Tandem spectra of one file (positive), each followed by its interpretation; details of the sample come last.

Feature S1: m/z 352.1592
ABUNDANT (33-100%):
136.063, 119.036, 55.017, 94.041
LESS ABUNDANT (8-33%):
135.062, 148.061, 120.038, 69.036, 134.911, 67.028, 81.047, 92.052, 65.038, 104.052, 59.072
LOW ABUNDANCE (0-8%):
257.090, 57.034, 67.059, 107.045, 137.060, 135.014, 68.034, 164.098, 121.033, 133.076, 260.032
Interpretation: Low-mass fragments fit 67.028 C3H3N2+, 65.038 C5H5+, 57.034 C3H5O+, 55.017 C3H3O+. Observed at 0.9 min.

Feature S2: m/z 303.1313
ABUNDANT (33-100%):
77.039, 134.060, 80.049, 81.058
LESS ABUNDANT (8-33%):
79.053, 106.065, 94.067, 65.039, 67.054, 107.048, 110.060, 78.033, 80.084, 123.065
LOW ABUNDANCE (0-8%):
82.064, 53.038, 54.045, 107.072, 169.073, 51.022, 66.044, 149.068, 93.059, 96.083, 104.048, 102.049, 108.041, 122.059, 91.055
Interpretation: Tentative formulas, best first: C16H19N2O4+ (score 0.25, explains 91%). Low-mass fragments fit 106.065 C7H8N+, 77.039 C6H5+, 65.039 C5H5+. Observed at 1.0 min.

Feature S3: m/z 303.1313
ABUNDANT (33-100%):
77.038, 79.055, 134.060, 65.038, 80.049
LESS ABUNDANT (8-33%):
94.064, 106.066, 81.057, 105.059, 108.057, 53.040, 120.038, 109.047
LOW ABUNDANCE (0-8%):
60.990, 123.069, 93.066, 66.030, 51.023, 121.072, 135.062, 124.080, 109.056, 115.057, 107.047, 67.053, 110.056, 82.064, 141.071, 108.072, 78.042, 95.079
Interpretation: Low-mass fragments fit 80.049 C5H6N+, 79.055 C6H7+, 53.040 C4H5+. Observed at 1.0 min.

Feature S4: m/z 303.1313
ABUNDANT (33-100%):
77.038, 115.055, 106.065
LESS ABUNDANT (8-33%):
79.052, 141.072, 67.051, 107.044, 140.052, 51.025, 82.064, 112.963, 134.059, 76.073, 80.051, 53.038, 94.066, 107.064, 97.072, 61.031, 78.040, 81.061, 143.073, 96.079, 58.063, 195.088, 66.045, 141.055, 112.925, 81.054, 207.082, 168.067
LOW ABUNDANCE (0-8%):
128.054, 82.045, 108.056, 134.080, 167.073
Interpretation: Low-mass fragments fit 134.080 C5H12NO3+, 94.066 C6H8N+. Observed at 1.0 min.

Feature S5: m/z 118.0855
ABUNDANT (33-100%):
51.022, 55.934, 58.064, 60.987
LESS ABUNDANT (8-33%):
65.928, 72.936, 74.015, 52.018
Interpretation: Composition C5H12NO2+; not identified further. A better scan would help confirm this. Some main peaks are unassigned, so the spectrum may be mixed. Observed at 1.0 min.

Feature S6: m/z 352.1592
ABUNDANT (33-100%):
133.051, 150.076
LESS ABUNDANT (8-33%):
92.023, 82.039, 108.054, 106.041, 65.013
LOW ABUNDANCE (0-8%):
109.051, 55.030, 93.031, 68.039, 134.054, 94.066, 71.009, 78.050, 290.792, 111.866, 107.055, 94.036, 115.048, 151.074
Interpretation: Tentative formulas, best first: C15H22N5O5+ (score 0.09, explains 83%). Low-mass fragments fit 94.066 C6H8N+, 55.030 C2H3N2+. Observed at 1.1 min.

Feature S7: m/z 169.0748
ABUNDANT (33-100%):
65.038 [C5H5+], 89.039 [C7H5+], 63.023 [C5H3+], 113.037 [C9H5+], 62.016, 115.054 [C9H7+]
LESS ABUNDANT (8-33%):
99.022, 114.048, 88.030, 52.031, 140.051 [C10H6N+], 64.016, 77.035, 66.040, 87.023, 75.019, 88.018, 90.037, 64.030, 116.062, 51.023 [C4H3+], 103.053 [C8H7+], 89.024, 91.050, 86.017
LOW ABUNDANCE (0-8%):
143.068, 72.934, 127.039, 134.992, 73.875, 90.055
Interpretation: [M+H]+ of C11H8N2; best candidate, uncertain: Norharman, c1ccc2c(c1)[nH]c1cnccc12. (p = 0.51). Observed at 1.1 min.
Structure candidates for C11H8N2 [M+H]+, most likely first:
  Norharman, c1ccc2c(c1)[nH]c1cnccc12, p=51%
  C1=Cc2c[nH]c3cccc(c23)C=N1, p=4%
  not listed, p=45%

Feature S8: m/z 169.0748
ABUNDANT (33-100%):
63.024 [C5H3+], 65.037 [C5H5+], 89.038 [C7H5+], 51.022 [C4H3+], 115.052 [C9H7+], 140.049 [C10H6N+], 113.038 [C9H5+], 62.014
LESS ABUNDANT (8-33%):
55.017, 114.046, 64.029, 75.023, 90.040, 88.025, 66.042, 61.009, 50.012, 116.055, 79.044, 77.038 [C6H5+], 98.013, 52.031, 87.022, 91.051, 76.032
LOW ABUNDANCE (0-8%):
141.045 [C9H5N2+]
Interpretation: [M+H]+ of C11H8N2; best candidate, uncertain: Norharman, c1ccc2c(c1)[nH]c1cnccc12. (p = 0.52). Observed at 1.1 min.
Structure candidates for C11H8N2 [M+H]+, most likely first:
  Norharman, c1ccc2c(c1)[nH]c1cnccc12, p=52%
  C1=Cc2c[nH]c3cccc(c23)C=N1, p=4%
  not listed, p=44%

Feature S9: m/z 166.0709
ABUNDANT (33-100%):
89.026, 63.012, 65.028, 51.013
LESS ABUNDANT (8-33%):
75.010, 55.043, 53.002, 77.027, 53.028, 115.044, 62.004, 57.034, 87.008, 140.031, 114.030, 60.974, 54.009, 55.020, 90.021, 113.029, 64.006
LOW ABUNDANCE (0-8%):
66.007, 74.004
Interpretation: Low-mass fragments fit 57.034 C3H5O+. Observed at 1.2 min.

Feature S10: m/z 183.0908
ABUNDANT (33-100%):
63.010, 89.025, 115.040, 65.026, 77.026
LESS ABUNDANT (8-33%):
127.040, 140.035, 113.025, 101.020, 51.011, 74.002, 90.028, 114.031, 62.003 [C4N+], 64.011
LOW ABUNDANCE (0-8%):
88.019, 178.044, 139.021, 166.045, 141.040, 128.044, 153.036, 154.048, 138.017
Interpretation: Likely formula C12H10N2 ([M+H]+, ion C12H11N2+). A better scan would help confirm this. (p = 0.86). Observed at 1.2 min.

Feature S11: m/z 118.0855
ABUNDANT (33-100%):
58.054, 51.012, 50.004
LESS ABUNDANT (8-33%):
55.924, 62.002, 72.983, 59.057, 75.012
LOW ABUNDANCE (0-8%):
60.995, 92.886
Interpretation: Composition C5H12NO2+; not identified further. Some main peaks are unassigned, so the spectrum may be mixed. Observed at 1.2 min.

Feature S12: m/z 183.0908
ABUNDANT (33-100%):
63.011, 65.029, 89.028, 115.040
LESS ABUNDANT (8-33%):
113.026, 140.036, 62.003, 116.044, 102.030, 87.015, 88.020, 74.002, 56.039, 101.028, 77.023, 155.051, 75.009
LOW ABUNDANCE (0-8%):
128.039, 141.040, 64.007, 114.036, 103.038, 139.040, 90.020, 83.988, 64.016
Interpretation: Composition C12H11N2+; not identified further. A better scan would help confirm this. Some main peaks are unassigned, so the spectrum may be mixed. Observed at 1.2 min.

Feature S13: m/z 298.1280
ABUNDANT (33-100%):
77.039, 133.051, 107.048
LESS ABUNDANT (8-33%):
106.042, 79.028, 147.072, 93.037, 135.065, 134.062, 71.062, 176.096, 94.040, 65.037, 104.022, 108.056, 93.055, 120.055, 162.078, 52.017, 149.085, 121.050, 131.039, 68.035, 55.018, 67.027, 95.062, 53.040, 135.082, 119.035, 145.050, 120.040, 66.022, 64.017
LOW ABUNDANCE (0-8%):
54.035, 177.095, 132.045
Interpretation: Low-mass fragments fit 95.062 C5H7N2+, 55.018 C3H3O+, 54.035 C3H4N+, 52.017 C3H2N+. Observed at 1.2 min.

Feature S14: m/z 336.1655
ABUNDANT (33-100%):
119.035, 53.038 [C4H5+], 108.043 [C6H6NO+], 94.039 [C4H4N3+], 150.076, 96.057, 123.066, 81.032 [C5H5O+], 55.017 [C3H3O+], 92.025 [C4H2N3+], 136.061
LESS ABUNDANT (8-33%):
69.069 [C5H9+], 67.028 [C3H3N2+], 135.055 [C7H7N2O+], 121.051 [C5H5N4+], 82.040 [C3H4N3+], 69.044 [C3H5N2+], 55.028 [C2H3N2+], 106.041, 57.034 [C3H5O+], 69.033 [C4H5O+], 68.996 [C3HO2+], 120.035, 137.065, 109.049, 79.029 [C4H3N2+], 218.090, 107.044 [C2H7N2O3+], 57.044 [C2H5N2+], 133.053, 65.000 [C4HO+], 146.062
LOW ABUNDANCE (0-8%):
53.012 [C2HN2+], 249.111, 65.013 [C3HN2+], 134.047
Interpretation: Best ion formula, uncertain: C15H22N5O4+. A better scan would help confirm this. (p = 0.84). Observed at 1.2 min.

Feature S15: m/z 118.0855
ABUNDANT (33-100%):
58.065 [C3H8N+], 51.024 [C4H3+], 62.014, 50.018
LESS ABUNDANT (8-33%):
66.020, 55.933, 74.014
LOW ABUNDANCE (0-8%):
60.984, 55.941
Interpretation: Best ion formula, uncertain: C5H12NO2+. (p = 0.67). Observed at 1.3 min.

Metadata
Source: Antarctic bacteria
Mass spectrometer: Agilent QTOF
Study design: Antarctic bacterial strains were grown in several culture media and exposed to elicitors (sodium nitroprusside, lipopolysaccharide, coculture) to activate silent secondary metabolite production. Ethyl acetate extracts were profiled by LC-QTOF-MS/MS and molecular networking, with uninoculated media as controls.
Sample metadata: medium: ISP4
Data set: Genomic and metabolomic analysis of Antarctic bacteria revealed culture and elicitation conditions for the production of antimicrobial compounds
